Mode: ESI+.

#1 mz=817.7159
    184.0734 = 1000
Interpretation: Likely formula C47H97N2O6P ([M+H]+, ion C47H98N2O6P+). Likely class: Sphingolipids.

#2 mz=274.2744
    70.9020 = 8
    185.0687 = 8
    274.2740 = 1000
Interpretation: Ion formula probably C16H36NO2+. A better scan would help confirm this.

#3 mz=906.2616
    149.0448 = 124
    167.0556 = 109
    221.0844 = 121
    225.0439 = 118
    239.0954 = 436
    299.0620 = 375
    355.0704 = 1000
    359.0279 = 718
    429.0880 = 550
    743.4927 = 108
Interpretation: Reads as siloxane background ion.

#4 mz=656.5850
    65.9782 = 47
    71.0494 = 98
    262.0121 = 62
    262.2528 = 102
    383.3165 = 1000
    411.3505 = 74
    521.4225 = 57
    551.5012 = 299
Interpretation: Likely formula C39H74O6 ([M+NH4]+, ion C39H78NO6+). Likely class: Glycerolipids.

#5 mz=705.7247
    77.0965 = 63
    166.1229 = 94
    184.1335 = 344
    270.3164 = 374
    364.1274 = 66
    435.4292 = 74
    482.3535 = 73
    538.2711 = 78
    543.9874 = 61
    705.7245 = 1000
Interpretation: Ion formula probably C46H93N2O2+.
Chance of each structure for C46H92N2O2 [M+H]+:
- N,N'-dioctadecyldecanediamide, CCCCCCCCCCCCCCCCCCNC(=O)CCCCCCCCC(=O)NCCCCCCCCCCCCCCCCCC 50%
- other 50%

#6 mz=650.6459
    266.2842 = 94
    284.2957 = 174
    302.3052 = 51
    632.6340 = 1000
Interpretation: Neutral losses: H2O to 632.6340. A weak lead: Cer 42:1;O2, C42H83NO3, [M+H]+.

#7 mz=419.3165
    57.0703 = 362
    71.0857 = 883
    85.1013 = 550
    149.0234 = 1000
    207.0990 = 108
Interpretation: Low-mass fragments fit 85.1013 C6H13+, 71.0857 C5H11+, 57.0703 C4H9+. Ranked ion formulas (unconfirmed): C26H43O4+ (68% of fragment height). Top candidate: [M+H]+ of C26H42O4. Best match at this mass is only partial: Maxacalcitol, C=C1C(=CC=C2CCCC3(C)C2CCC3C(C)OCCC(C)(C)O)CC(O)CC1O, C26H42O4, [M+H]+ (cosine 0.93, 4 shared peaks). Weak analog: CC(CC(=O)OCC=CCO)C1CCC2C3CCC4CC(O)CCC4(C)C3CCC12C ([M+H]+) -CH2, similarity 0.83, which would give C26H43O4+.

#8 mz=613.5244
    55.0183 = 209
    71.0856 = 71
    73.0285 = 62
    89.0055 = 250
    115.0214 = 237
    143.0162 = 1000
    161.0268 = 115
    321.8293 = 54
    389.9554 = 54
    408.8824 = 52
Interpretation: Low-mass fragments fit 73.0285 C3H5O2+, 71.0856 C5H11+, 55.0183 C3H3O+. No confident formula. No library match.

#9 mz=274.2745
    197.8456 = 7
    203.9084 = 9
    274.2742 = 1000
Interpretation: Ion formula C16H36NO2+; adduct and structure open. A better scan would help confirm this.

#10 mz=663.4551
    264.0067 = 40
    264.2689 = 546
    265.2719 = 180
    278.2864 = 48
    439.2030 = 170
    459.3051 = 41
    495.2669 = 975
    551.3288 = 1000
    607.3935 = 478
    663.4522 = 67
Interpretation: Neutral losses: C4H8 to 607.3935. Likely Tris(2,4-di-tert-butylphenyl)phosphate, CC(C)(C)c1ccc(OP(=O)(Oc2ccc(C(C)(C)C)cc2C(C)(C)C)Oc2ccc(C(C)(C)C)cc2C(C)(C)C)c(C(C)(C)C)c1 (C42H63O4P, [M+H]+). Likely class: Organic phosphoric acids and derivatives.
Chance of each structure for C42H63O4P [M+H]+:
- Tris(2,4-di-tert-butylphenyl)phosphate, CC(C)(C)c1ccc(OP(=O)(Oc2ccc(C(C)(C)C)cc2C(C)(C)C)Oc2ccc(C(C)(C)C)cc2C(C)(C)C)c(C(C)(C)C)c1 77%
- tris(3,5-ditert-butylphenyl) phosphate, CC(C)(C)c1cc(OP(=O)(Oc2cc(C(C)(C)C)cc(C(C)(C)C)c2)Oc2cc(C(C)(C)C)cc(C(C)(C)C)c2)cc(C(C)(C)C)c1 4%
- other 19%

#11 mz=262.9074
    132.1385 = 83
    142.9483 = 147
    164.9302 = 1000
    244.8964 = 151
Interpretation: Reads as inorganic or metal-containing ion.

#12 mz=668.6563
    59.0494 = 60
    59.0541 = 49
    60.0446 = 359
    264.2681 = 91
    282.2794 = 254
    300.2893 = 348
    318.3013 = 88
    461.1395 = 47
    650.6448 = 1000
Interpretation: Neutral losses: H2O to 650.6448. A weak lead: Cer 42:0;O3, C42H85NO4, [M+H]+.

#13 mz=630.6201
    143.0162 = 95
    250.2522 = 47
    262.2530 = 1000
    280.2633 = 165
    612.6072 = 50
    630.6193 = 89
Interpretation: A weak lead: Cer 42:2;O2, C42H81NO3, [M+H-H2O]+.

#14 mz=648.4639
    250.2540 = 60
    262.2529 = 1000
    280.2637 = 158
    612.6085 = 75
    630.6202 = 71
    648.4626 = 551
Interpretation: Ranked ion formulas (unconfirmed): C41H62NO5+ (59% of fragment height). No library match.

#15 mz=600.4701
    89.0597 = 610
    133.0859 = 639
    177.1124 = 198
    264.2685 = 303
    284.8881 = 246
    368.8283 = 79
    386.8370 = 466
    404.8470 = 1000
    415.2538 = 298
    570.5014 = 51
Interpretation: Ion formula C30H66NO10+; adduct and structure open. Likely class: Organooxygen compounds.

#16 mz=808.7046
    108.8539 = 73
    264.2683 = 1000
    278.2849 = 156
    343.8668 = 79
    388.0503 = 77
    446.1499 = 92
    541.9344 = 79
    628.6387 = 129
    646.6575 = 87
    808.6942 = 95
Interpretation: Neutral losses: C6H12O6 to 628.6387. A weak lead: HexCer 43:1;O2, C49H95NO8, [M+H-H2O]+.

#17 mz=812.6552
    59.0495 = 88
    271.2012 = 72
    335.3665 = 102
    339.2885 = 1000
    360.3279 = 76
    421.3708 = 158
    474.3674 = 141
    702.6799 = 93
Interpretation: Ion formula probably C47H91NO7P+.

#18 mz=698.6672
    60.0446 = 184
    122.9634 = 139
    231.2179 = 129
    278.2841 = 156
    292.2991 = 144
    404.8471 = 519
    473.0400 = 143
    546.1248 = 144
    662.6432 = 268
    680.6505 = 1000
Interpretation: Ion formula C43H88NO5+; adduct and structure open.

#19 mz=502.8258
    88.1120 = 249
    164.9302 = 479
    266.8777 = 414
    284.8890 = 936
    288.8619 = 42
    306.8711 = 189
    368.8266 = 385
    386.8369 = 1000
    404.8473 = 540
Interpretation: Reads as inorganic or metal-containing ion.

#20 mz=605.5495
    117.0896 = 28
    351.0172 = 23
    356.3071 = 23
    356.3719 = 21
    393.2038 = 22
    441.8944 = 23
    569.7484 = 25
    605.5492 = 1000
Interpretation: Ion formula C37H74NaO4+; adduct and structure open. Another ion of the same compound would help confirm this.

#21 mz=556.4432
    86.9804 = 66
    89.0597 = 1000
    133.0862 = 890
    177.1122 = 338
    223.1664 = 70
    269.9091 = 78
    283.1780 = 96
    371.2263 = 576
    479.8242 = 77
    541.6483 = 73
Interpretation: [M+NH4]+ of C28H58O9; probably Octaethylene glycol monododecyl ether, CCCCCCCCCCCCOCCOCCOCCOCCOCCOCCOCCOCCO or a near isomer. Likely class: Organooxygen compounds.
Chance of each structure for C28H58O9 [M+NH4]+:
- Octaethylene glycol monododecyl ether, CCCCCCCCCCCCOCCOCCOCCOCCOCCOCCOCCOCCO 74%
- other 26%

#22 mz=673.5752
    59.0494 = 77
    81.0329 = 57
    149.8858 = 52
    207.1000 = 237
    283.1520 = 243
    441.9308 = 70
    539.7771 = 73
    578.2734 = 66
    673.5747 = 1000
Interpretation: Low-mass fragments fit 59.0494 C3H7O+. Ranked ion formulas (unconfirmed): C41H78NaO5+ (59% of fragment height). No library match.

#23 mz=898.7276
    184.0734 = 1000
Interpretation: Likely formula C52H100NO8P ([M+H]+, ion C52H101NO8P+). Likely class: Glycerophospholipids.

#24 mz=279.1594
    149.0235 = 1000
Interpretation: [M+H]+ of C16H22O4; a weak lead is Dibutyl phthalate, CCCCOC(=O)c1ccccc1C(=O)OCCCC or something close to it. Likely class: Benzene and substituted derivatives.
Chance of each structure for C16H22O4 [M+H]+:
- Dibutyl phthalate, CCCCOC(=O)c1ccccc1C(=O)OCCCC 34%
- Octyl hydrogen phthalate, CCCCCCCCOC(=O)c1ccccc1C(=O)O 13%
- Butyl isobutyl phthalate, CCCCOC(=O)c1ccccc1C(=O)OCC(C)C 6%
- Diisobutyl phthalate, CC(C)COC(=O)c1ccccc1C(=O)OCC(C)C 5%
- other 42%

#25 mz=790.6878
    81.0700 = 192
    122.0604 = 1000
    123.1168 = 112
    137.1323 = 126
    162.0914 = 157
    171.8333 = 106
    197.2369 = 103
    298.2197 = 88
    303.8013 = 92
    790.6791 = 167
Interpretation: Low-mass fragments fit 137.1323 C10H17+, 123.1168 C9H15+, 122.0604 C7H8NO+, 81.0700 C6H9+. No confident formula. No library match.

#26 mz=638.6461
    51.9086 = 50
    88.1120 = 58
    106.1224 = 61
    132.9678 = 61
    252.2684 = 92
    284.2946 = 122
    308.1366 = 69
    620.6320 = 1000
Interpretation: Probably Cer 41:0;O2, C41H83NO3, as [M+H]+.

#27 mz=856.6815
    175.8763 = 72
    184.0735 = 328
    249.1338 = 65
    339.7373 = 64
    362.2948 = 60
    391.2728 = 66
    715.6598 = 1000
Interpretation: Neutral losses: C2H8NO4P to 715.6598. Ion formula probably C49H95NO8P+.

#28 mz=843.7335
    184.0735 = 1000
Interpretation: Probably SM 44:1;O2, C49H99N2O6P, as [M+H]+.

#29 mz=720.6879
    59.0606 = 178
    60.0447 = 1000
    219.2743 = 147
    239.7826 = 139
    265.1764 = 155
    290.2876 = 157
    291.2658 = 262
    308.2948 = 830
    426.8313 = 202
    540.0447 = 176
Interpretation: Low-mass fragments fit 60.0447 C2H6NO+, 59.0606 C2H7N2+. Ranked ion formulas (unconfirmed): C46H90NO4+ (29% of fragment height). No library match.

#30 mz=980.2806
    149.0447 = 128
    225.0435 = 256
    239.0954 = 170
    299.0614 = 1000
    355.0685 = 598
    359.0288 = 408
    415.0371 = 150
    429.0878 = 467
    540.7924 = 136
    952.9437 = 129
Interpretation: Reads as siloxane background ion.

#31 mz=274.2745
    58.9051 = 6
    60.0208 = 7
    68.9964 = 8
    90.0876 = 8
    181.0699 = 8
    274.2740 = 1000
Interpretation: Ion formula probably C16H36NO2+.

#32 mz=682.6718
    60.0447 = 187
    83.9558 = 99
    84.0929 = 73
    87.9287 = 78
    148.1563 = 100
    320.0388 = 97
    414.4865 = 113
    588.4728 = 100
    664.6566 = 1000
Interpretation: Ion formula probably C43H88NO4+.

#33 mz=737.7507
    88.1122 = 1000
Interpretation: A weak lead: Cer 47:1;O2, C47H93NO3, [M+NH4]+.

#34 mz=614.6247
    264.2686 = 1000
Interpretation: Ion formula probably C42H80NO+.

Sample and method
Source: Homo sapiens
Acquired on: Thermo Q Exactive Orbitrap
Study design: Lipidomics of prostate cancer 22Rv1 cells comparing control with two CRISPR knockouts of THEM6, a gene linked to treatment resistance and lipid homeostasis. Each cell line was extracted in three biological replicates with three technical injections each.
Extract: butanol-methanol 1:1
Strain: 22Rv1
Material: prostate cancer cells
Genotype: THEM6 knockout 2 (CRISPR)
Run details: condition: 22rv1_T6_KO2
Project: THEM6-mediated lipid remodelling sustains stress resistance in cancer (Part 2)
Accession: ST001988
